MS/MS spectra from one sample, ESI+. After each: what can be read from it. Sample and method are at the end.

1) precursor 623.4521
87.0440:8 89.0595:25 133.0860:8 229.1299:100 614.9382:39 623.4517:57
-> By mass alone: 133.0860 C6H13O3+, 89.0595 C4H9O2+, 87.0440 C4H7O2+. Possible markers: 89.0595 (polyethylene glycol unit). Energy setting: 30.

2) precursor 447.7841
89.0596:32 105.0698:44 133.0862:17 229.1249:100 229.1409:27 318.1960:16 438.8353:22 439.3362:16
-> By mass alone: 133.0862 C6H13O3+, 105.0698 C8H9+, 89.0596 C4H9O2+. Possible markers: 133.0862 (polyethylene glycol unit), 89.0596 (polyethylene glycol unit). Energy setting: 30.

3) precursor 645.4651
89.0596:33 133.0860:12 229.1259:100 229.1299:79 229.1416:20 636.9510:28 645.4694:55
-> By mass alone: 133.0860 C6H13O3+, 89.0596 C4H9O2+. Possible markers: 89.0596 (polyethylene glycol unit). Energy setting: 30.

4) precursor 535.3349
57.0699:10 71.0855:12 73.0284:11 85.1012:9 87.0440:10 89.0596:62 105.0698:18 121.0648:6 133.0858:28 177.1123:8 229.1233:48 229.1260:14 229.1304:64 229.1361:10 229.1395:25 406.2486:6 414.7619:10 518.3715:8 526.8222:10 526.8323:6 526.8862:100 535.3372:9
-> By mass alone: 133.0858 C6H13O3+, 121.0648 C8H9O+, 105.0698 C8H9+, 89.0596 C4H9O2+, 87.0440 C4H7O2+, 85.1012 C6H13+, 73.0284 C3H5O2+, 71.0855 C5H11+, 57.0699 C4H9+. Possible markers: 133.0858 (polyethylene glycol unit), 89.0596 (polyethylene glycol unit). Energy setting: 30.

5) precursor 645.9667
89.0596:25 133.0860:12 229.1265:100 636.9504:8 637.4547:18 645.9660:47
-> By mass alone: 133.0860 C6H13O3+, 89.0596 C4H9O2+. Possible markers: 89.0596 (polyethylene glycol unit). Energy setting: 30.

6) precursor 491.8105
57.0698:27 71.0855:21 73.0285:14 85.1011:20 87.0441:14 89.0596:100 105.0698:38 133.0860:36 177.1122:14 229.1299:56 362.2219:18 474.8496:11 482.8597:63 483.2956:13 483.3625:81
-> By mass alone: 133.0860 C6H13O3+, 105.0698 C8H9+, 89.0596 C4H9O2+, 87.0441 C4H7O2+, 85.1011 C6H13+, 73.0285 C3H5O2+, 71.0855 C5H11+, 57.0698 C4H9+. Possible markers: 133.0860 (polyethylene glycol unit), 89.0596 (polyethylene glycol unit). Energy setting: 30.

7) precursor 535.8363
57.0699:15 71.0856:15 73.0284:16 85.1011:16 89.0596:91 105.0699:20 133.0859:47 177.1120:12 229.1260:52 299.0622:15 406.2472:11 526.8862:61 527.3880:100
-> By mass alone: 133.0859 C6H13O3+, 105.0699 C8H9+, 89.0596 C4H9O2+, 85.1011 C6H13+, 73.0284 C3H5O2+, 71.0856 C5H11+, 57.0699 C4H9+. Possible markers: 133.0859 (polyethylene glycol unit), 89.0596 (polyethylene glycol unit). Energy setting: 30.

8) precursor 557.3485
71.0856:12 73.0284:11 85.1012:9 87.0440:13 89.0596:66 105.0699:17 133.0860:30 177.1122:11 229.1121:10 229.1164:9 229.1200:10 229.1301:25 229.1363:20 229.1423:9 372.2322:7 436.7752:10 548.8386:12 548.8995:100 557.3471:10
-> By mass alone: 133.0860 C6H13O3+, 105.0699 C8H9+, 89.0596 C4H9O2+, 87.0440 C4H7O2+, 85.1012 C6H13+, 73.0284 C3H5O2+, 71.0856 C5H11+. Possible markers: 133.0860 (polyethylene glycol unit), 89.0596 (polyethylene glycol unit). Energy setting: 30.

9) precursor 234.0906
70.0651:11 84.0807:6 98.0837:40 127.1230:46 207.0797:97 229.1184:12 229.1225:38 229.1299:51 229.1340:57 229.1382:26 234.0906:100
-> Neutral losses: HCN to 207.0797. By mass alone: 127.1230 C7H15N2+, 84.0807 C5H10N+, 70.0651 C4H8N+. Energy setting: 30.

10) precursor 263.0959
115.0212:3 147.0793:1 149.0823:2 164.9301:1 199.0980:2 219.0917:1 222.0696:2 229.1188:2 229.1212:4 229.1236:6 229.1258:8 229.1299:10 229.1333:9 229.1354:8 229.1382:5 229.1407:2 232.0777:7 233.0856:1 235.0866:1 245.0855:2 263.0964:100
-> Ion formula probably C12H15N4OS+. Energy setting: 30.

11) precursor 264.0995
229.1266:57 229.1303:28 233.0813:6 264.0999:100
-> Ion formula probably C12H15N4OS+. What was isolated is the M+1 isotope of that ion. Energy setting: 30.

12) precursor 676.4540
86.0963:22[C5H12N+] 124.9998:13[C2H6O4P+] 184.0733:100[C5H15NO4P+] 229.1227:36 229.1339:60 676.4542:85[C35H67NO9P+ precursor]
-> Ion formula probably C35H67NO9P+. Class: Glycerophospholipids. Energy setting: 30.

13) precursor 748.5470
86.0963:21[C5H12N+] 124.9998:13[C2H6O4P+] 184.0733:100[C5H15NO4P+] 229.1189:7 229.1223:8 229.1253:33 229.1298:52 229.1323:13 229.1436:7 730.5345:6 748.5466:81[C40H79NO9P+ precursor]
-> A weak lead: PS O-34:1, C40H78NO9P, [M+H]+. Energy setting: 30.

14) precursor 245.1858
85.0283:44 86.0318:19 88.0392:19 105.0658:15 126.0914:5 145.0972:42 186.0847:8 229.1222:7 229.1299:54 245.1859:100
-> By mass alone: 145.0972 C6H13N2O2+, 126.0914 C7H12NO+, 105.0658 C3H9N2O2+, 88.0392 C3H6NO2+, 85.0283 C4H5O2+. Energy setting: 30.

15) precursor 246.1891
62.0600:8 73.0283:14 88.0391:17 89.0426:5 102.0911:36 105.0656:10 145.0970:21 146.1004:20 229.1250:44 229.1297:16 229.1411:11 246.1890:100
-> By mass alone: 102.0911 C5H12NO+, 62.0600 C2H8NO+. Energy setting: 30.

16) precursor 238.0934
165.0647:47[C6H7N5O+•] 192.0879:94[C8H10N5O+ loss of CH2O2] 220.0830:30[C9H10N5O2+ loss of H2O] 229.1296:100 238.0937:99[C9H12N5O3+ precursor]
-> Likely Sepiapterin, CC(O)C(=O)C1=Nc2c([nH]c(N)nc2=O)NC1 (C9H11N5O3, [M+H]+). Energy setting: 30.
Possible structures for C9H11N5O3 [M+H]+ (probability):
  Sepiapterin, CC(O)C(=O)C1=Nc2c([nH]c(N)nc2=O)NC1: 72%
  none of these: 28%

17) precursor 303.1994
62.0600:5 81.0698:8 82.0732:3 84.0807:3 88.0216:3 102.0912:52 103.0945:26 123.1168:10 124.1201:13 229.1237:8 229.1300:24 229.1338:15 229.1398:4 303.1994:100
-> Ion formula probably C15H28NO5+. What was isolated is the M+1 isotope of that ion. Energy setting: 30.

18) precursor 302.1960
102.0913:77[C5H12NO+] 123.1171:25[C9H15+] 229.1229:38 229.1300:57 229.1392:22 302.1954:100[C15H28NO5+ precursor]
-> Ion C15H28NO5+, likely [M+H]+ of C15H27NO5; structure open. Energy setting: 30.
Possible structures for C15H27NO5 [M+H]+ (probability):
  CC1(C)CC(OC(=O)CCC(=O)O)CC(C)(C)N1CCO: 20%
  CCON1C(C)(C)CC(OC(=O)CCC(=O)O)CC1(C)C: 3%
  none of these: 77%

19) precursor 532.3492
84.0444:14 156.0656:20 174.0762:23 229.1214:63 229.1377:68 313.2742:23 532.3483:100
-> By mass alone: 174.0762 C7H12NO4+, 156.0656 C7H10NO3+, 84.0444 C4H6NO+. Possible markers: 84.0444 (glutamate or glutamine fragment). Energy setting: 30.

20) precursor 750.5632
86.0963:18[C5H12N+] 124.9998:9[C2H6O4P+] 184.0733:97[C5H15NO4P+] 229.1187:6 229.1225:14 229.1260:18 229.1296:28 229.1345:22 229.1393:11 229.1450:4 750.5630:100[C40H81NO9P+ precursor]
-> A weak lead: LPC 32:1;O2, C40H80NO9P, [M+H]+. Energy setting: 30.

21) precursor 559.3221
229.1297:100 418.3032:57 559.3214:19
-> Ion formula probably C28H49NO8P+. Energy setting: 30.

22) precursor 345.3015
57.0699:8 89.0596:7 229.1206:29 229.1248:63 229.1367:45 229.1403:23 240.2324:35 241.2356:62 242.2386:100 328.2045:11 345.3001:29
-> Ion formula probably C19H39N2O3+. What was isolated is the M+2 isotope of that ion. Energy setting: 30.
